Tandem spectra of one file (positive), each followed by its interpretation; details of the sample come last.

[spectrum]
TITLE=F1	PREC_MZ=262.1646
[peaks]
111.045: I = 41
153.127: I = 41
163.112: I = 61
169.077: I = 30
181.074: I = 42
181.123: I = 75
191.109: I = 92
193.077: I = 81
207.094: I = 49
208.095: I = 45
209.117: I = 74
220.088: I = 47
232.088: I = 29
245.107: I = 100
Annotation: Ion formula C12H24NO5+; adduct and structure open. Retention time: 14.8 min.

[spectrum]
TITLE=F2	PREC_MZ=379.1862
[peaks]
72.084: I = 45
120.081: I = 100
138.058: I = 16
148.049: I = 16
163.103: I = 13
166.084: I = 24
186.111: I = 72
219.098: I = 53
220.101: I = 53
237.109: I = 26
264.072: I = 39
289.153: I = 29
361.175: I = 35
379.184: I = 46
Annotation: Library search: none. Formula: undetermined. Neutral losses: H2O to 361.175. Small ions: 120.081 C8H10N+. Often a marker: 120.081 (phenylalanine immonium); isomers are possible. Retention time: 14.8 min.

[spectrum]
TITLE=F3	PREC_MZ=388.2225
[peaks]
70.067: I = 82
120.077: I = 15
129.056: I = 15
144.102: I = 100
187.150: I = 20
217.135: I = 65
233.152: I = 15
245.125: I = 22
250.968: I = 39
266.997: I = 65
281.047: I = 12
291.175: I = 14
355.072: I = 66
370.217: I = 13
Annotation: Ion C21H30N3O4+, likely [M+H]+ of C21H29N3O4; structure open. Much of the strong signal is not assigned to this ion. Retention time: 14.8 min.

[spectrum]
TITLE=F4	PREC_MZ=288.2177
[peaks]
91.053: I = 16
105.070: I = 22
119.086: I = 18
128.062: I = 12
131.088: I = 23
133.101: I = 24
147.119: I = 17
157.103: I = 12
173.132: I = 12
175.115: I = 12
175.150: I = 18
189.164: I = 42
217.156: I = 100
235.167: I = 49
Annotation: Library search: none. Formula: undetermined. Retention time: 14.9 min.

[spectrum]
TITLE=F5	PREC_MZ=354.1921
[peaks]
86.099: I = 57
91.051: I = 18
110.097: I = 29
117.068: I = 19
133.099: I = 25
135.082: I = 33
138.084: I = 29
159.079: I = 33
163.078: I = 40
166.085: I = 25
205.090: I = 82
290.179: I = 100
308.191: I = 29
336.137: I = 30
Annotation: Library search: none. Formula: undetermined. Neutral losses: CH2O2 + H2O to 290.179. Small ions: 110.097 C7H12N+. Retention time: 14.8 min.

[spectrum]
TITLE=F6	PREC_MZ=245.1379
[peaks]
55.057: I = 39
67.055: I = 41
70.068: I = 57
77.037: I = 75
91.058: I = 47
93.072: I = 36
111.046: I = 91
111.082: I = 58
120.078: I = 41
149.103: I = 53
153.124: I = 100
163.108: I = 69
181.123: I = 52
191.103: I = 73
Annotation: Tentative composition C12H21O5+. Much of the strong signal is not assigned to this ion. Retention time: 14.8 min.

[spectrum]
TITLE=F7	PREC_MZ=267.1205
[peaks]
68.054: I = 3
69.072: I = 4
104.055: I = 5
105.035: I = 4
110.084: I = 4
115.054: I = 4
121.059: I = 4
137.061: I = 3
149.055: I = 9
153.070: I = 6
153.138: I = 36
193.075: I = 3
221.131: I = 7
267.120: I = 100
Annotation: Tentative composition C12H20NaO5+. This ion alone may not settle the call. Retention time: 14.8 min.

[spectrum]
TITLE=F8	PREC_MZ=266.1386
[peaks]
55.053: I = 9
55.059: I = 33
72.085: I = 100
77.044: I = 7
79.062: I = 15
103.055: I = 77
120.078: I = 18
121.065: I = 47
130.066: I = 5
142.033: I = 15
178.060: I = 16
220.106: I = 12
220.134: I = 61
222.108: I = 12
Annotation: Tentative composition C14H20NO4+. The call may need more than this one scan. Retention time: 14.9 min.

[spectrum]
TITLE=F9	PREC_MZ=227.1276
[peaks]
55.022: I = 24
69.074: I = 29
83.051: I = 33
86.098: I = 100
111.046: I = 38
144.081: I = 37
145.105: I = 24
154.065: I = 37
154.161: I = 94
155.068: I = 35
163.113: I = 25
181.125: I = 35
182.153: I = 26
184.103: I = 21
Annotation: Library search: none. Formula: undetermined. Small ions: 144.081 C10H10N+. Retention time: 14.8 min.

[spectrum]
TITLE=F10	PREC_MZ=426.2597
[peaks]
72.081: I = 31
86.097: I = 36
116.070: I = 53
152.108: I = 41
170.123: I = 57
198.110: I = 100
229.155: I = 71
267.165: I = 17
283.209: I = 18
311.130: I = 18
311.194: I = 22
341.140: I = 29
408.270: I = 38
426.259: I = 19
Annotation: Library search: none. Formula: undetermined. Small ions: 116.070 C5H10NO2+, 86.097 C5H12N+, 72.081 C4H10N+. Often a marker: 86.097 (leucine or isoleucine immonium); isomers are possible. Retention time: 14.9 min.

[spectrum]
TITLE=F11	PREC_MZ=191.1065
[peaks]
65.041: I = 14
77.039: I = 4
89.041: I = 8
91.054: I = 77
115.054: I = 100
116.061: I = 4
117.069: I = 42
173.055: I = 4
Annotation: Ion C12H15O2+, likely [M+H]+ of C12H14O2; structure open. Retention time: 14.8 min.
Fragment ions: 117.069 C9H9+ loss of C3H6O2 | 115.054 C9H7+ loss of C3H8O2 | 91.054 C7H7+ | 77.039 C6H5+
Structure candidates for C12H14O2 [M+H]+, most likely first: [(E)-3-phenylprop-2-enyl] propanoate, CCC(=O)OCC=Cc1ccccc1, p=26% | something else, p=74%

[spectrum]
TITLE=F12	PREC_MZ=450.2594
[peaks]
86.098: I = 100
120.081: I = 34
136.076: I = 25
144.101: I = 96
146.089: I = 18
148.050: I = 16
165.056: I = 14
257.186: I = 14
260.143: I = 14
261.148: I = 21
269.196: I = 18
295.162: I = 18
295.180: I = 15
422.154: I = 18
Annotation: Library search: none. Formula: undetermined. Small ions: 120.081 C8H10N+, 86.098 C5H12N+. Often a marker: 120.081 (phenylalanine immonium), 86.098 (leucine or isoleucine immonium); isomers are possible. Retention time: 14.8 min.

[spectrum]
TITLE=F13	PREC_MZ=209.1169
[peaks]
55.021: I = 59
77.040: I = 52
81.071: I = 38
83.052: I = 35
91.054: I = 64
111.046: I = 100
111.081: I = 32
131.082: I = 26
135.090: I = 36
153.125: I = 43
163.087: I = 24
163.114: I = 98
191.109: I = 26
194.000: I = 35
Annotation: Ion formula C12H17O3+; adduct and structure open. Much of the strong signal is not assigned to this ion. Retention time: 14.8 min.

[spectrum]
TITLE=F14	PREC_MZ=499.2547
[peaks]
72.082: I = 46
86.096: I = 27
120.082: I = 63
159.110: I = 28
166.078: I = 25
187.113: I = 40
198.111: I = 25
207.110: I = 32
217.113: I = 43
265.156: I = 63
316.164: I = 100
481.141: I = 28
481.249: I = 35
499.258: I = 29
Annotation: Tentative composition C26H35N4O6+. Retention time: 14.8 min.
Fragment ions: 499.258 C26H35N4O6+ (precursor) | 316.164 C17H22N3O3+ | 265.156 C14H21N2O3+ | 207.110 C6H15N4O4+ | 187.113 C13H15O+ | 120.082 C8H10N+ | 86.096 C5H12N+

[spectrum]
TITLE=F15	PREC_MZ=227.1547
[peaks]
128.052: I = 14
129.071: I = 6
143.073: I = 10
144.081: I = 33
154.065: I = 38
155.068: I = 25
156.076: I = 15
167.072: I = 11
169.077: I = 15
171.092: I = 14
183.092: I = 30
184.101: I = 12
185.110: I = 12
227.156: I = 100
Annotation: Ion C15H19N2+, likely [M+H]+ of C15H18N2; structure open. Retention time: 14.9 min.
Fragment ions: 227.156 C15H19N2+ (precursor) | 183.092 C12H11N2+ loss of C3H8 | 171.092 C11H11N2+ loss of C4H8 | 169.077 C11H9N2+ loss of C4H10 | 154.065 C11H8N+ loss of C4H11N | 144.081 C10H10N+ loss of C5H9N | 129.071 C10H9+ loss of C5H10N2
Structure candidates for C15H18N2 [M+H]+, most likely first: 1-(2-methylpropyl)-4,9-dihydro-3H-pyrido[3,4-b]indole, CC(C)CC1=NCCc2c1[nH]c1ccccc21, p=12% | something else, p=88%

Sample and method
Source given for the study: vinegar
Acquired on: Agilent 5977B,  TripleTOF5600
Sample metadata: material: commercial vinegar
Dataset: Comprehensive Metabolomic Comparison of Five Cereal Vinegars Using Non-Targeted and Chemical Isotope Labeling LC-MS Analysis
Keywords: GC-MS, LC-MS
Accession: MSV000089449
